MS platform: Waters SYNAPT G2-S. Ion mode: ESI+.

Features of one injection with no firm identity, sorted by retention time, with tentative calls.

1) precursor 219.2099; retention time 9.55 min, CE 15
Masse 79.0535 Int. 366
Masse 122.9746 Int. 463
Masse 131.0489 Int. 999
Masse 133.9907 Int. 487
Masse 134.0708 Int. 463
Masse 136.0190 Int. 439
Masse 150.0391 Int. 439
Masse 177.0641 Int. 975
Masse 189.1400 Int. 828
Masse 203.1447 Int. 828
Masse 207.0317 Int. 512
Ion formula probably C16H27+. Another ion of the same compound would help confirm this. Some main peaks are unassigned, so the spectrum may be mixed.

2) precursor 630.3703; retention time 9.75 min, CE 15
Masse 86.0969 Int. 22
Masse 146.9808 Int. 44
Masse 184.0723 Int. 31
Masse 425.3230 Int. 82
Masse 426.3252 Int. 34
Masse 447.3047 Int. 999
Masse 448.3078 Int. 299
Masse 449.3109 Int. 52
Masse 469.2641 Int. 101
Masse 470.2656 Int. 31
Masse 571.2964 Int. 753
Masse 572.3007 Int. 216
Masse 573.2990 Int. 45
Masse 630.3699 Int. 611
Composition C30H58NNaO9P+; not identified further. Another ion of the same compound would help confirm this.

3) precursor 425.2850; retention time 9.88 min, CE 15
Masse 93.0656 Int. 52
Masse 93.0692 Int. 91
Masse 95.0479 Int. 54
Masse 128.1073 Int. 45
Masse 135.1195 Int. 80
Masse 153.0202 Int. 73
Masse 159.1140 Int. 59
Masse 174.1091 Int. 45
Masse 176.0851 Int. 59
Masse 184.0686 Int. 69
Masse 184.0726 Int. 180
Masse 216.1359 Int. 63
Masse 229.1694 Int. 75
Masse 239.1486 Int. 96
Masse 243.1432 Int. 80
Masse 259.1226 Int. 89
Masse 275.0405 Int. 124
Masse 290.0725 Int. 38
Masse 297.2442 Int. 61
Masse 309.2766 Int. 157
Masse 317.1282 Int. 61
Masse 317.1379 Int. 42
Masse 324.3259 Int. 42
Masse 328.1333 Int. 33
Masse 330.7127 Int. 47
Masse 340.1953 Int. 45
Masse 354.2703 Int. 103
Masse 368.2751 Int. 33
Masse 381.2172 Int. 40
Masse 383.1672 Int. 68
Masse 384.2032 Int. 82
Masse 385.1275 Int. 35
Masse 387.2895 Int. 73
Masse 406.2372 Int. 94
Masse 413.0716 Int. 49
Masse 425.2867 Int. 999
No confident formula. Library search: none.

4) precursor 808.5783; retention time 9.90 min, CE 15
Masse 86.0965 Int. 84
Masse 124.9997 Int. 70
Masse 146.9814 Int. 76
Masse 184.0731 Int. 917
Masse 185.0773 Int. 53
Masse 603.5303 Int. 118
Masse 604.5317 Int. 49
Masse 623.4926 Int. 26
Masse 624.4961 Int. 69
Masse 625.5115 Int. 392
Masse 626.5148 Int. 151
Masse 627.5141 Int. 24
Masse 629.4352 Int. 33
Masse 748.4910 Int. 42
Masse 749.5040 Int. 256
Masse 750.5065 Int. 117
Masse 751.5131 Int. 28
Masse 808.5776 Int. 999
Ion formula probably C44H84NNaO8P+. This scan alone may not settle the call. Confidence 0.80.
Assigned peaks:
86.0965 = C5H12N+
146.9814 = C2H5NaO4P+
603.5303 = C37H72NaO4+
808.5776 = precursor

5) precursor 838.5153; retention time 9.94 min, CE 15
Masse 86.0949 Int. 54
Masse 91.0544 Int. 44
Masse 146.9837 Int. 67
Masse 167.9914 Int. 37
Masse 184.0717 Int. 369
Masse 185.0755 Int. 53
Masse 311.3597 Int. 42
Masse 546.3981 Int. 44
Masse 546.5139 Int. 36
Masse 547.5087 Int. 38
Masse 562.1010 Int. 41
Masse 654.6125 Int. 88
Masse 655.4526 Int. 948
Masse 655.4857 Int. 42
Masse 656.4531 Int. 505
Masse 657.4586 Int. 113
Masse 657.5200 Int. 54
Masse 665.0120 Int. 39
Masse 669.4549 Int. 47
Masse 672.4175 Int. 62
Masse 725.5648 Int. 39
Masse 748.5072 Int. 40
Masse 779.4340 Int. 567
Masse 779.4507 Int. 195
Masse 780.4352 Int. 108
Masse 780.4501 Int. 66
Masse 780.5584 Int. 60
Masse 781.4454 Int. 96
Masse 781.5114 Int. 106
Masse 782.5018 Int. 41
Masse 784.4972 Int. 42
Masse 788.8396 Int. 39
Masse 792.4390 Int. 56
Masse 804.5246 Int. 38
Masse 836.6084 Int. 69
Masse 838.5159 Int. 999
Ion formula probably C43H78NNaO11P+. Class: Glycerophospholipids. Confidence 0.63.
Assigned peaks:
91.0544 = C7H7+
146.9837 = C4H4O4P+
655.4857 = C41H68O4P+ (C2H10NNaO7 lost)
672.4175 = C33H64NNaO9P+ (C10H14O2 lost)
781.4454 = C39H69NNaO11P+•
838.5159 = precursor

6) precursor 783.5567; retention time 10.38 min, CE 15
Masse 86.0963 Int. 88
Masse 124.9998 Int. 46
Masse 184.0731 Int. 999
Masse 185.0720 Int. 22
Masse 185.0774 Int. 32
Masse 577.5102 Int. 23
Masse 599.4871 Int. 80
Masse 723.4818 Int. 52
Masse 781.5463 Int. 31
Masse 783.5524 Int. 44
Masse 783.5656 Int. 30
Ion formula probably C43H80N2O8P+. Another ion of the same compound would help confirm this. Confidence 0.53.
Assigned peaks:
86.0963 = C5H12N+
124.9998 = C2H6O4P+
184.0731 = C5H15NO4P+
783.5656 = precursor

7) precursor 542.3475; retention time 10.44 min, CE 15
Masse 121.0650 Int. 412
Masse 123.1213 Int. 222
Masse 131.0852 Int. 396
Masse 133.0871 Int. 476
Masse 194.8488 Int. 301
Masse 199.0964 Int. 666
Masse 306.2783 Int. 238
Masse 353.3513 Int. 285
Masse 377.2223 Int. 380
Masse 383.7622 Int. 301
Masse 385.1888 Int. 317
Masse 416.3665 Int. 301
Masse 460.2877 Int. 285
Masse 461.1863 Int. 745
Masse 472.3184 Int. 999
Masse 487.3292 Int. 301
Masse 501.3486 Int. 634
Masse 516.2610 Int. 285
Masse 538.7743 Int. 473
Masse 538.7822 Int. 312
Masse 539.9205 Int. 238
No confident formula. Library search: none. The spectrum may be mixed.

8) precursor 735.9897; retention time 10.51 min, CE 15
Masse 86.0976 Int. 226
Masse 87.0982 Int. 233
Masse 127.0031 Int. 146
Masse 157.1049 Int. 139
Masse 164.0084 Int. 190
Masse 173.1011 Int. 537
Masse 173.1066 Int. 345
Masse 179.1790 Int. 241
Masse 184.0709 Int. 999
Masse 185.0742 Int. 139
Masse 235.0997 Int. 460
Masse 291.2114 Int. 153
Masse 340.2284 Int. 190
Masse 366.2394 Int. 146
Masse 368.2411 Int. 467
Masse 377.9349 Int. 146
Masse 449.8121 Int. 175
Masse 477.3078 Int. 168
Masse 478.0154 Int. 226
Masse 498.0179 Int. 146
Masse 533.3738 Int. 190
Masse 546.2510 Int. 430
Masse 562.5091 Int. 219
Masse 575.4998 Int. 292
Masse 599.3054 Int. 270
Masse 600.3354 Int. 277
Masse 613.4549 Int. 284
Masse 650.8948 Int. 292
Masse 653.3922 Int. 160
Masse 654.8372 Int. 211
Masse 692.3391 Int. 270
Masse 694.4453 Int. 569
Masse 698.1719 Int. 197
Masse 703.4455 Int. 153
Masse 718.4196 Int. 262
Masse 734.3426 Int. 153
No confident formula. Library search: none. The spectrum may be mixed.

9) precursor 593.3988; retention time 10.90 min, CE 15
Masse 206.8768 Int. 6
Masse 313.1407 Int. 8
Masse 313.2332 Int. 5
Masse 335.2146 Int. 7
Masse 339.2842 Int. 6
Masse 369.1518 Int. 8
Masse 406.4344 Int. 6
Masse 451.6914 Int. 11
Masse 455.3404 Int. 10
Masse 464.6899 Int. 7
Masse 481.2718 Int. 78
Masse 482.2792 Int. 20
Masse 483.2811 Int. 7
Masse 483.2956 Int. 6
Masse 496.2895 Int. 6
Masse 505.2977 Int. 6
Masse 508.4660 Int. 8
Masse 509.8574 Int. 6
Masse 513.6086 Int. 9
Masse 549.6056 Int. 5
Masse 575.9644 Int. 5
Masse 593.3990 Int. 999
Composition C32H58NaO8+; not identified further. This scan alone may not settle the call.

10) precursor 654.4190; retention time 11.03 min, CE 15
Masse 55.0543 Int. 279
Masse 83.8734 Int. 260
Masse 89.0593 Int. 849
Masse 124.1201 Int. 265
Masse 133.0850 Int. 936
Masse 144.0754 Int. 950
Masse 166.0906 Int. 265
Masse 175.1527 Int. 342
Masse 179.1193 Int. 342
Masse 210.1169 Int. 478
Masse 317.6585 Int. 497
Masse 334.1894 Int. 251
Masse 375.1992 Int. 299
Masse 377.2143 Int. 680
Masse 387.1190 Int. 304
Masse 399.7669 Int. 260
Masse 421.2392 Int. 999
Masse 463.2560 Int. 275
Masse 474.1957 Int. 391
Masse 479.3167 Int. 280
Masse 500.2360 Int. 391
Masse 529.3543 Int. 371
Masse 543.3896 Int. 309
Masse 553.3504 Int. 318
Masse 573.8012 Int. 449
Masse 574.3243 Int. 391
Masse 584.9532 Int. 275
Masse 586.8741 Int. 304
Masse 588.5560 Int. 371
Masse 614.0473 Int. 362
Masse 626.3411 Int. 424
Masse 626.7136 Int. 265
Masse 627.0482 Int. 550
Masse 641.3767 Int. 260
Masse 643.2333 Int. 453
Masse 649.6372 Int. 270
No confident formula. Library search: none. The spectrum may be mixed.

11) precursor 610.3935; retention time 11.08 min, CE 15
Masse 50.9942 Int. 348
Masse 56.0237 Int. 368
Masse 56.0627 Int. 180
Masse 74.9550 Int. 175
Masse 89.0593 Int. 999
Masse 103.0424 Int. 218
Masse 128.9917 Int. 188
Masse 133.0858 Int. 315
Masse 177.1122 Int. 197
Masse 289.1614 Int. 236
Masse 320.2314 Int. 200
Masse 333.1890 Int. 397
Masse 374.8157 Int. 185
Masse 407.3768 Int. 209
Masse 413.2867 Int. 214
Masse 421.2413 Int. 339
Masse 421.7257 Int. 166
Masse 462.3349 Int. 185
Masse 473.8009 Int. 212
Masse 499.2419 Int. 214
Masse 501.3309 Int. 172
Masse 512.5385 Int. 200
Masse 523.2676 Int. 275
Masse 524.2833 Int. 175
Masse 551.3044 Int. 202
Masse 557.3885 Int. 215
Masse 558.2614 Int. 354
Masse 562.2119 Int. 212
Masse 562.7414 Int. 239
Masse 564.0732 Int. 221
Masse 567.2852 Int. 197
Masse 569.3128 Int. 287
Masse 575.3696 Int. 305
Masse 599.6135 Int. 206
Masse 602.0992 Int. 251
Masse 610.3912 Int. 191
No confident formula. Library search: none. The spectrum may be mixed.

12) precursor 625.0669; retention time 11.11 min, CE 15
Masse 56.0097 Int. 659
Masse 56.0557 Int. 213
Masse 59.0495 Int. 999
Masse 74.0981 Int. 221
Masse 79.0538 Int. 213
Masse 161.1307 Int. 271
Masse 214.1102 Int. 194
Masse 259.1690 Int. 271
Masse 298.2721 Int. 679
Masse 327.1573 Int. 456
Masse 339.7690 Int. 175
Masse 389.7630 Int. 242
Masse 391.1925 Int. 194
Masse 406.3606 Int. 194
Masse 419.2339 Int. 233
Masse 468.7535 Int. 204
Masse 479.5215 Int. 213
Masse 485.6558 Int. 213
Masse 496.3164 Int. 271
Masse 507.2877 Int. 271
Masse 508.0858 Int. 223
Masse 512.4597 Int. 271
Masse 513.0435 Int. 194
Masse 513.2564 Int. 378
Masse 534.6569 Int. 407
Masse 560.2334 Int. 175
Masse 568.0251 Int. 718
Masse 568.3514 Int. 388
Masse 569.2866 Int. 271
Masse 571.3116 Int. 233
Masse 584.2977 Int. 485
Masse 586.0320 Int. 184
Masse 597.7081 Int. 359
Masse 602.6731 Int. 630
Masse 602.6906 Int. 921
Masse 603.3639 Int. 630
No confident formula. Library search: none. The spectrum may be mixed.

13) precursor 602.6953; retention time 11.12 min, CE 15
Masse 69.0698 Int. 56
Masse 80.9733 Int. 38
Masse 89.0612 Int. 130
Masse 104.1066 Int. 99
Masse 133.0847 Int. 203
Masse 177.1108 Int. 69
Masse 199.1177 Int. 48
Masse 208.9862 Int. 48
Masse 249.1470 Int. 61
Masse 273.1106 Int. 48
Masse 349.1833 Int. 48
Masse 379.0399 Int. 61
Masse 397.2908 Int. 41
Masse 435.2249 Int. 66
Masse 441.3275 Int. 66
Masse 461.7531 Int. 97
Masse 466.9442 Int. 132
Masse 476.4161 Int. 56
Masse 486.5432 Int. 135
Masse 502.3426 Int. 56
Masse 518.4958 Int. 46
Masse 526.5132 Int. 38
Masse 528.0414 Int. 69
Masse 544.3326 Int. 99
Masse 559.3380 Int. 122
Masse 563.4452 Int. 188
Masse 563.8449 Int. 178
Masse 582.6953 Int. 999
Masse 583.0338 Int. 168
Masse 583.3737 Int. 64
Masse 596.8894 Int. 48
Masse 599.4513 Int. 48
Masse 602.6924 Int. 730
No confident formula. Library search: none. The spectrum may be mixed.

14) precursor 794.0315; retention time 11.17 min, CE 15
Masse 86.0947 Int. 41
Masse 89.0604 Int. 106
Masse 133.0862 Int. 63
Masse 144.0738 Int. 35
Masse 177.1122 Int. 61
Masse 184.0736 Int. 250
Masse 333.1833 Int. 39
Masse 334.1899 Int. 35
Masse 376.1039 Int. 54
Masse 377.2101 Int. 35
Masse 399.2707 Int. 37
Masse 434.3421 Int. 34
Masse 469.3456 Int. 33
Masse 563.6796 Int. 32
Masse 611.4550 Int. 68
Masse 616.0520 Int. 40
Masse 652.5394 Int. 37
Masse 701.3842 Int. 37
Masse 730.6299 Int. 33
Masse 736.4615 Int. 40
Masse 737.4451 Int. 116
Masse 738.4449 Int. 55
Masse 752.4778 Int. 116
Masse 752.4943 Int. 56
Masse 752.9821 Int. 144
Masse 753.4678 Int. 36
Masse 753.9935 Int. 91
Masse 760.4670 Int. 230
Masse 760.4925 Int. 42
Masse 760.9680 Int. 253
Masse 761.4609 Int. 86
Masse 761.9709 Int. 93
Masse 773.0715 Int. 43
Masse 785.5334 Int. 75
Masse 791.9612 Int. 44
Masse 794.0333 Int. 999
No confident formula. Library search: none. The spectrum may be mixed.

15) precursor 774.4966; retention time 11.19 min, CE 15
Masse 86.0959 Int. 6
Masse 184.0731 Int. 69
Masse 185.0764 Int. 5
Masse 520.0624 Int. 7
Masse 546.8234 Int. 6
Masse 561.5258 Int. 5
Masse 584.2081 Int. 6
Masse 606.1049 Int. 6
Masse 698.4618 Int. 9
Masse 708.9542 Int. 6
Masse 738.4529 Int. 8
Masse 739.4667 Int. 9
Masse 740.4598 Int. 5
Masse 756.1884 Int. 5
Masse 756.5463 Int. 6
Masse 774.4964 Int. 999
No confident formula. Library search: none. The spectrum may be mixed.

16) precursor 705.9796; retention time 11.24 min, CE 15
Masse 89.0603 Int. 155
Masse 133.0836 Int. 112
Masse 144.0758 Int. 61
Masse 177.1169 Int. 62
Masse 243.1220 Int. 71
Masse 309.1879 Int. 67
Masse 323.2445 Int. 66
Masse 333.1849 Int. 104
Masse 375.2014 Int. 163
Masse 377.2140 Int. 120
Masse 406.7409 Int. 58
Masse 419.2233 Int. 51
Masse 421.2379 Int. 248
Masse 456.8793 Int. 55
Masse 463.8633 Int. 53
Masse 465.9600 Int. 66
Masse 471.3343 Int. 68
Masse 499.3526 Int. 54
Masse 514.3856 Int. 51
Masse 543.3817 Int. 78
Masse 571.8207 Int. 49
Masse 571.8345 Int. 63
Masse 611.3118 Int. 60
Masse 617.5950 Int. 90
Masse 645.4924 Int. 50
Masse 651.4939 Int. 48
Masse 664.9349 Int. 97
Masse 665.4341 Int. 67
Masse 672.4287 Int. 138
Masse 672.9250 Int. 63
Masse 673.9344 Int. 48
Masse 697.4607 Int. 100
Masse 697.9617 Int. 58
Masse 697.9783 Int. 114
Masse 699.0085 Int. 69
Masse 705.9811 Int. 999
No confident formula. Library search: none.
